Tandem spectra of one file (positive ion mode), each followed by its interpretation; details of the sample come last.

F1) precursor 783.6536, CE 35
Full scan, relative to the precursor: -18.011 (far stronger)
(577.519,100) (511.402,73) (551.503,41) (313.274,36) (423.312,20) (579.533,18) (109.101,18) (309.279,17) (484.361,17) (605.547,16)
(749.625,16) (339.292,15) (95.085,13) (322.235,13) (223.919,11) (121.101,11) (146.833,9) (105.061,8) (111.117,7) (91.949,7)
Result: Ion formula probably C46H88NO8+. RT 9.0 min.

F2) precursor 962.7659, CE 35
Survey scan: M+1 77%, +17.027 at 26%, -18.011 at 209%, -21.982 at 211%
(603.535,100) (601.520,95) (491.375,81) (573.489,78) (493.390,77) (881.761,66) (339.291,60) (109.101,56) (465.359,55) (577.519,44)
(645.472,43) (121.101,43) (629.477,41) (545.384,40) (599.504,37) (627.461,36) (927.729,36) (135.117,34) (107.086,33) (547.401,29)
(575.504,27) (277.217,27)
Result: Losses from the precursor: H2O + NH3 to 927.729. By mass alone: 135.117 C10H15+, 121.101 C9H13+, 109.101 C8H13+, 107.086 C8H11+. RT 9.0 min.

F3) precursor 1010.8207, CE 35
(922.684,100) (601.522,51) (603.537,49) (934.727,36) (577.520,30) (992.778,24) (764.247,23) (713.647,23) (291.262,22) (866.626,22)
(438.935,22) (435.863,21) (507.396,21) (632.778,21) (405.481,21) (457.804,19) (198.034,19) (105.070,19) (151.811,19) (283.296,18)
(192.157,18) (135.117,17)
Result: By mass alone: 135.117 C10H15+, 105.070 C8H9+. RT 9.1 min.

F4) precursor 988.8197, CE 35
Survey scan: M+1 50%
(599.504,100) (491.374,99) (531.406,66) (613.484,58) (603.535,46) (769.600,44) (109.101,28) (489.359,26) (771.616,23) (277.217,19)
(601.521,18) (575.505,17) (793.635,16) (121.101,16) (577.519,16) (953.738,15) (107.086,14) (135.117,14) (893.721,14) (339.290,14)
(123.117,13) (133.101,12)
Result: By mass alone: 135.117 C10H15+, 123.117 C9H15+, 121.101 C9H13+, 109.101 C8H13+, 107.086 C8H11+. RT 9.2 min.

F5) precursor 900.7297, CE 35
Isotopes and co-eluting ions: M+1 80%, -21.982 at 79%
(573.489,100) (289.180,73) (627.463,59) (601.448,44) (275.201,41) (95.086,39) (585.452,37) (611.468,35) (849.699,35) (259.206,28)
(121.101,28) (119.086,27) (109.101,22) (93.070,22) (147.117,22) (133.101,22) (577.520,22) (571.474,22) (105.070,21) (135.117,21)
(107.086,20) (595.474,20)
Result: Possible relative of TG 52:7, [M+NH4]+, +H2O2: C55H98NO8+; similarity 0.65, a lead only. By mass alone: 147.117 C11H15+, 135.117 C10H15+, 121.101 C9H13+, 119.086 C9H11+, 109.101 C8H13+, 107.086 C8H11+, 105.070 C8H9+, 95.086 C7H11+, 93.070 C7H9+. RT 9.3 min.

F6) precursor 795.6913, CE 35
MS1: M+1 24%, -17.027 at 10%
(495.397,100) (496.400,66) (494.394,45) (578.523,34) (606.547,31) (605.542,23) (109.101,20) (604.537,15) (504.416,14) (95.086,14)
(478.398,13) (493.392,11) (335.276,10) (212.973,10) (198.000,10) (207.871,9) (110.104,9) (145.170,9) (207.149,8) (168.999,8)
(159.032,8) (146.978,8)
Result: Ion formula probably C48H92NO7+. What was isolated is the M+1 isotope of that ion. RT 9.5 min.

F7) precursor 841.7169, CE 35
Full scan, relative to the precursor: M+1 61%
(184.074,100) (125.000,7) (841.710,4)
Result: Probably SM 44:2;O2, C49H97N2O6P, as [M+H]+. Confidence 0.89. RT 9.6 min.
Peak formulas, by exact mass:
- 841.710 precursor
- 184.074 C5H15NO4P+
- 125.000 C2H6O4P+

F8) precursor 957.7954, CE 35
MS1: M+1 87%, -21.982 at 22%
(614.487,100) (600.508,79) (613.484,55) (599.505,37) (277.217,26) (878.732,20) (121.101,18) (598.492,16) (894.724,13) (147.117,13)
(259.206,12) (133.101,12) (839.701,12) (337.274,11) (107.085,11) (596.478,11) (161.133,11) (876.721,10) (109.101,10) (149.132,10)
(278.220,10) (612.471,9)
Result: Ion formula probably C59H106NO8+. What was isolated is the M+1 isotope of that ion. RT 9.6 min.

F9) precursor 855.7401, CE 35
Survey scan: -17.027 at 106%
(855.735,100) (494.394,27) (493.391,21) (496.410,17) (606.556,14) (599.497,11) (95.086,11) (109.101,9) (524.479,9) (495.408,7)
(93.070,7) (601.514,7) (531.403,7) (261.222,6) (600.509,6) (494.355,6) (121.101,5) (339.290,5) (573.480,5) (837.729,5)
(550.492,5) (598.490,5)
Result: Ion formula probably C55H97O6+. What was isolated is the M+2 isotope of that ion. RT 10.1 min.

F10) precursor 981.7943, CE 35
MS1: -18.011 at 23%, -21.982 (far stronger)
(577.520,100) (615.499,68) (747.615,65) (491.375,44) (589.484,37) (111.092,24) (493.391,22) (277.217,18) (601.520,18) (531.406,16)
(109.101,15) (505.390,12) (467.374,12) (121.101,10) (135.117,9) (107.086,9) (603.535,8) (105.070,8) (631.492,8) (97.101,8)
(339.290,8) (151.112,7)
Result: By mass alone: 151.112 C10H15O+, 135.117 C10H15+, 121.101 C9H13+, 111.092 C6H11N2+, 109.101 C8H13+, 107.086 C8H11+, 105.070 C8H9+, 97.101 C7H13+. RT 10.1 min.

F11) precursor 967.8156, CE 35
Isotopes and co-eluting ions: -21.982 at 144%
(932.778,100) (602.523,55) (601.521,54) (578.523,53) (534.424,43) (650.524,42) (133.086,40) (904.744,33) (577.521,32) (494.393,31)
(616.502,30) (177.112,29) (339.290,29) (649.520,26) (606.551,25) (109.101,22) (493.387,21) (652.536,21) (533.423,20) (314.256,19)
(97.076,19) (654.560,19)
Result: Losses from the precursor: H2O + NH3 to 932.778. By mass alone: 109.101 C8H13+, 97.076 C5H9N2+. RT 10.4 min.

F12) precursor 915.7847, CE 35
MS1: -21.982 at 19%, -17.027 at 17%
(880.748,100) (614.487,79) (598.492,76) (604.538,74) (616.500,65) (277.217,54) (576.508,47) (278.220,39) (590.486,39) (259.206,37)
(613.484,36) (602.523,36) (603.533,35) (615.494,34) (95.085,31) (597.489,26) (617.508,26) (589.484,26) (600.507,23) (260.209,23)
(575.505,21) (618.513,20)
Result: Ion formula probably C57H104NO7+. What was isolated is the M+1 isotope of that ion. RT 10.4 min.

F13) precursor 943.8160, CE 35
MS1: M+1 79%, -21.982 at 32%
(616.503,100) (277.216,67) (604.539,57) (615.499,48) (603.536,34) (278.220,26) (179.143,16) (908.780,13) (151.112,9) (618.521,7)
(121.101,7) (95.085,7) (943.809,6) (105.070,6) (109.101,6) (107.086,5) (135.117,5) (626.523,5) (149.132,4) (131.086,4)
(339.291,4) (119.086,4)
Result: Ion formula probably C59H108NO7+. What was isolated is the M+1 isotope of that ion. RT 10.8 min.

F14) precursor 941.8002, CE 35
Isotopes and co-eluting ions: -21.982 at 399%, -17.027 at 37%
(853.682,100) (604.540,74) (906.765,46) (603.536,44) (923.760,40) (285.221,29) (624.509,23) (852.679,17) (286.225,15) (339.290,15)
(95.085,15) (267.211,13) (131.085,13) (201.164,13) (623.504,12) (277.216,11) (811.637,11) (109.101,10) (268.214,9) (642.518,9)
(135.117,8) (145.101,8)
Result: Ion formula probably C59H106NO7+. What was isolated is the M+1 isotope of that ion. RT 10.8 min.

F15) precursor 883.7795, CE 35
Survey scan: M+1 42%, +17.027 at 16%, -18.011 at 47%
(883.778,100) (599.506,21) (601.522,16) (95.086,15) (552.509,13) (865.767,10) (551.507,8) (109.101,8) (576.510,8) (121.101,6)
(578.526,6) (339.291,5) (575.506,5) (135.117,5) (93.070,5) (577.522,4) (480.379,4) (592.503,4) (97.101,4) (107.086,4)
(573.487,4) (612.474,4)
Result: Losses from the precursor: H2O to 865.767. By mass alone: 135.117 C10H15+, 121.101 C9H13+, 109.101 C8H13+, 107.086 C8H11+, 97.101 C7H13+, 95.086 C7H11+, 93.070 C7H9+. RT 10.9 min.

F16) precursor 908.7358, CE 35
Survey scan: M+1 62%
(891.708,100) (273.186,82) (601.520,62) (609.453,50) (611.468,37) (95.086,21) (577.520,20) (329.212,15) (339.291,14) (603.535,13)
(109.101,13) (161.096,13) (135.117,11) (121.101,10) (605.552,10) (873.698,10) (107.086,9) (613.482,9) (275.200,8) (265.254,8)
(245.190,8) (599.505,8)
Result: Ion formula probably C57H98NO7+. RT 11.1 min.
Peak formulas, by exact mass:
- 891.708 C57H95O7+ (loss of NH3)
- 873.698 C57H93O6+ (loss of H2O + NH3)
- 613.482 C39H65O5+
- 611.468 C39H63O5+
- 609.453 C39H61O5+
- 605.552 C39H73O4+
- 603.535 C39H71O4+
- 601.520 C39H69O4+
- 599.505 C39H67O4+
- 577.520 C37H69O4+
- 339.291 C21H39O3+
- 329.212 C21H29O3+
- 275.200 C18H27O2+
- 273.186 C18H25O2+
- 265.254 C18H33O+
- 245.190 C17H25O+
- 161.096 C11H13O+
- 135.117 C10H15+
- 121.101 C9H13+
- 109.101 C8H13+
- 107.086 C8H11+
- 95.086 C7H11+

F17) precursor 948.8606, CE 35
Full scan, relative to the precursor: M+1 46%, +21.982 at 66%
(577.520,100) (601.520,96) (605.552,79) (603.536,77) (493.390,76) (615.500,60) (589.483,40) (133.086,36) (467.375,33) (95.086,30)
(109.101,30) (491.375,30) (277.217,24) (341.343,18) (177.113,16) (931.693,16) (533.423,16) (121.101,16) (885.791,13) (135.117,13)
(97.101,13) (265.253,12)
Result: Ion formula probably C59H114NO7+. RT 11.2 min.
Peak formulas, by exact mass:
- 885.791 C57H105O6+ (loss of C2H9NO)
- 605.552 C39H73O4+
- 603.536 C39H71O4+
- 577.520 C37H69O4+
- 493.390 C30H53O5+
- 491.375 C30H51O5+
- 467.375 C28H51O5+
- 341.343 C22H45O2+
- 277.217 C18H29O2+
- 265.253 C18H33O+
- 135.117 C10H15+
- 121.101 C9H13+
- 109.101 C8H13+
- 97.101 C7H13+
- 95.086 C7H11+

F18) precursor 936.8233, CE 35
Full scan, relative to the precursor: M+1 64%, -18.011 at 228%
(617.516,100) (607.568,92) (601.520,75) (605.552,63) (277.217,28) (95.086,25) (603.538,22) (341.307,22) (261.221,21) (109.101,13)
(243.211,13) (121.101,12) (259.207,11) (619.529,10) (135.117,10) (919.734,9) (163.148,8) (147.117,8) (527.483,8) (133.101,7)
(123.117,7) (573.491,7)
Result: Ion formula probably C57H110NO8+. Likely class: Glycerolipids. Confidence 0.84. RT 11.3 min.
Peak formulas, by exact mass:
- 619.529 C39H71O5+
- 607.568 C39H75O4+
- 605.552 C39H73O4+
- 341.307 C24H39N+•
- 277.217 C18H29O2+
- 261.221 C18H29O+
- 259.207 C18H27O+
- 243.211 C18H27+
- 163.148 C12H19+
- 147.117 C11H15+
- 135.117 C10H15+
- 123.117 C9H15+
- 121.101 C9H13+
- 109.101 C8H13+
- 95.086 C7H11+

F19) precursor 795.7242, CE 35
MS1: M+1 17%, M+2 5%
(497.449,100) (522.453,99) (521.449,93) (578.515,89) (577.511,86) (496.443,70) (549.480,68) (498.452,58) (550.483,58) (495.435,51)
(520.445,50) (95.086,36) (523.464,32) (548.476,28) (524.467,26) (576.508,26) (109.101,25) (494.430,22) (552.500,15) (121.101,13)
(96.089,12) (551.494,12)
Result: Composition C49H96NO6+; not identified further. What was isolated is the M+1 isotope of that ion. RT 11.5 min.

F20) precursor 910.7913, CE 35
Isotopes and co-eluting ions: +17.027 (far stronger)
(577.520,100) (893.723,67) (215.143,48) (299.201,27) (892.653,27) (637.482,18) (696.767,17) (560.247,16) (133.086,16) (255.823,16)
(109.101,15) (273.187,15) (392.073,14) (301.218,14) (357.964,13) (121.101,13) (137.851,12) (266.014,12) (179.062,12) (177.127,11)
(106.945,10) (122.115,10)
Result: Ion formula probably C58H104NO6+. This scan alone may not settle the call. RT 11.7 min.

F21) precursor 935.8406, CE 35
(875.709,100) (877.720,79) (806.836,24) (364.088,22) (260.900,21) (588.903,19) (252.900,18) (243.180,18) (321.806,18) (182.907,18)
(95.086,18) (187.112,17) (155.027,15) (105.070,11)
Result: Composition C57H111N2O7+; not identified further. This ion alone may not settle the call. Much of the strong signal is not assigned to this ion. RT 11.7 min.

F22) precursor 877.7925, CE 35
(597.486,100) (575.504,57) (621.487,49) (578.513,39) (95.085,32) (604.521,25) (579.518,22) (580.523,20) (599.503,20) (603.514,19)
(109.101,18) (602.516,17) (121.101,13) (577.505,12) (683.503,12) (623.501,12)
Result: By mass alone: 121.101 C9H13+, 109.101 C8H13+, 95.085 C7H11+. The spectrum may be mixed. RT 12.0 min.

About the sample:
Species: Homo sapiens
Acquired on: Obitrap ID-X Tribrid
Study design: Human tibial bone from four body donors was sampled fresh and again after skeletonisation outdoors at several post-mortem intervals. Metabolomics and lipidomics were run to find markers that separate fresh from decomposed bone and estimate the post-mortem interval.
Decomposition stage: Fresh
Clinical group: deceased body donor
Time: 2-10 days (fresh, pre-placement)
Method: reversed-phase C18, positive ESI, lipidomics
Material: tibial bone
Title: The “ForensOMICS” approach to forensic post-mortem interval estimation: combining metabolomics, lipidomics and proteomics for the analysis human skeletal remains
